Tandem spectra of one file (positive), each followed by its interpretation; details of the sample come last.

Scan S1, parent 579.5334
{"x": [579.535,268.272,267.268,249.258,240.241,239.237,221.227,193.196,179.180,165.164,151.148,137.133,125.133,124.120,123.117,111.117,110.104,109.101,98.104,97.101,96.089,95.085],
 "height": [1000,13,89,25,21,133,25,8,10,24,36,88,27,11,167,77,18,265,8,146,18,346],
 "label": ["C37H71O4+ precursor","","C18H35O+","C18H33+","","C16H31O+","C16H29+","","","C12H21+","C11H19+","C10H17+","C9H17+","","C9H15+","C8H15+","","C8H13+","","C7H13+","","C7H11+"]}
Best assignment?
Tentative composition C37H71O4+. Observed at 1445 s.

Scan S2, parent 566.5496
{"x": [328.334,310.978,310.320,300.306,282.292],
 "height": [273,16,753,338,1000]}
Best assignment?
Tentative composition C36H72NO3+. Observed at 1402 s.

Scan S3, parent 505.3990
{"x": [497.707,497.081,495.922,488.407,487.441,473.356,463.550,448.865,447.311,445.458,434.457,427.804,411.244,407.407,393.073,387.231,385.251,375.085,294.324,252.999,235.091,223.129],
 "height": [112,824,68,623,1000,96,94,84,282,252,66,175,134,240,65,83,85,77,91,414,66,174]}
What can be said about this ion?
Tentative composition C30H53N2O4+. This scan alone may not settle the call. Observed at 1392 s.

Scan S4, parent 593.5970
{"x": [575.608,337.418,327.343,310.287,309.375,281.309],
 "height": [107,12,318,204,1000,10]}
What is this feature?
Tentative composition C38H77N2O2+. This scan alone may not settle the call. Some main peaks are unassigned, so the spectrum may be mixed. Observed at 1434 s.

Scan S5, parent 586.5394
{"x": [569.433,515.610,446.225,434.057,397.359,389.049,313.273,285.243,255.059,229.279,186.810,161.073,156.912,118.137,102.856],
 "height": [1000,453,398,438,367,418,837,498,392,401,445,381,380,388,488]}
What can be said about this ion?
Tentative composition C35H72NO5+. Observed at 1392 s.

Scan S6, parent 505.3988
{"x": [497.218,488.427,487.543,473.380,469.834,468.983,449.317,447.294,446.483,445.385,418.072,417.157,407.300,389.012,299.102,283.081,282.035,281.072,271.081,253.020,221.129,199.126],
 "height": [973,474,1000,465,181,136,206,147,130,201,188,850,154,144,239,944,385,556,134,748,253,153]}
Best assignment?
Tentative composition C30H53N2O4+. This scan alone may not settle the call. Some main peaks are unassigned, so the spectrum may be mixed. Observed at 1444 s.

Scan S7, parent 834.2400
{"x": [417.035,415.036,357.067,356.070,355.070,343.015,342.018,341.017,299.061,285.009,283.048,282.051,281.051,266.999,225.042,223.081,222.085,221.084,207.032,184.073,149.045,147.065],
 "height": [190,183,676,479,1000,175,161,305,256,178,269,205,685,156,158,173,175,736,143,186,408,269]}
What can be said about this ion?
By mass alone: 149.045 C5H9O5+, 147.065 C6H11O4+. Observed at 1410 s.

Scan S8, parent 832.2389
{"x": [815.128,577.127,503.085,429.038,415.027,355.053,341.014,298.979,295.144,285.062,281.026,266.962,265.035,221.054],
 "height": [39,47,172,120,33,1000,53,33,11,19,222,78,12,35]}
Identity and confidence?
Likely siloxane background ion. This scan alone may not settle the call. Observed at 1410 s.

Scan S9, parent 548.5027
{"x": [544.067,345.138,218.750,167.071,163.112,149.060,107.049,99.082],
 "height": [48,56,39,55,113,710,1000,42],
 "label": ["","","","C9H11O3+","C11H15O+","C9H9O2+","C7H7O+",""]}
Which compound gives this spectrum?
Likely Irganox 1076, CCCCCCCCCCCCCCCCCCOC(=O)CCc1cc(C(C)(C)C)c(O)c(C(C)(C)C)c1 or a close isomer (C35H62O3, [M+NH4]+). Observed at 1407 s.
Possible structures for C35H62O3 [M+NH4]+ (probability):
80% Irganox 1076, CCCCCCCCCCCCCCCCCCOC(=O)CCc1cc(C(C)(C)C)c(O)c(C(C)(C)C)c1
20% not listed

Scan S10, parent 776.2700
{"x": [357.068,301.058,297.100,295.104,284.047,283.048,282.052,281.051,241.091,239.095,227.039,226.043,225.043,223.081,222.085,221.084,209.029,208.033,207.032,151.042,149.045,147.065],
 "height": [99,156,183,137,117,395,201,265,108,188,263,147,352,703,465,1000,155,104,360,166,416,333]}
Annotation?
Likely siloxane background ion. Observed at 1431 s.

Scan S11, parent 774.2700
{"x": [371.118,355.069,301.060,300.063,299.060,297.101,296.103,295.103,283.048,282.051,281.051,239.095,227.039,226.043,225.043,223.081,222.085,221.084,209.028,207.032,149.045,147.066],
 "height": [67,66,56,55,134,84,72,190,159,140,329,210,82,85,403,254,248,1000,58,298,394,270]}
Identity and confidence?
By mass alone: 149.045 C5H9O5+, 147.066 C6H11O4+. Observed at 1431 s.

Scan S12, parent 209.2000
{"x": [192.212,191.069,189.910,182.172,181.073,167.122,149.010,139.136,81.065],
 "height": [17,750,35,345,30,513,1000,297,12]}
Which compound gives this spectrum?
Tentative composition C13H25N2+. This scan alone may not settle the call. Some main peaks are unassigned, so the spectrum may be mixed. Observed at 1421 s.

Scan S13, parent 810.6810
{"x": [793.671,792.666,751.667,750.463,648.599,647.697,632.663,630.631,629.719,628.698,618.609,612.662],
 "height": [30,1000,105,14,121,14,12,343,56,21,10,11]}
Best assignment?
Tentative composition C48H92NO8+. This scan alone may not settle the call. Observed at 1403 s.

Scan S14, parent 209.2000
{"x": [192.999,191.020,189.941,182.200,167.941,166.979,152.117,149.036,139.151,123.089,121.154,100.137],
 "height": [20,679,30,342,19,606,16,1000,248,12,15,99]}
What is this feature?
Tentative composition C13H25N2+. This scan alone may not settle the call. Some main peaks are unassigned, so the spectrum may be mixed. Observed at 1444 s.

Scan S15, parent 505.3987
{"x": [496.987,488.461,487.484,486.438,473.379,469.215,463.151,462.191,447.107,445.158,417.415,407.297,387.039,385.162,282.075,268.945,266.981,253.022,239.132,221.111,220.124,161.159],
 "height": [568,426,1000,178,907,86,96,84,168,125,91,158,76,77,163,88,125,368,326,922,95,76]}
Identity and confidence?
Tentative composition C30H53N2O4+. This scan alone may not settle the call. Some main peaks are unassigned, so the spectrum may be mixed. Observed at 1433 s.

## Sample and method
Acquired on: LTQ Velos ETD
Run type: pooled QC
Method: lipidomics LC-MS/MS positive mode
Project: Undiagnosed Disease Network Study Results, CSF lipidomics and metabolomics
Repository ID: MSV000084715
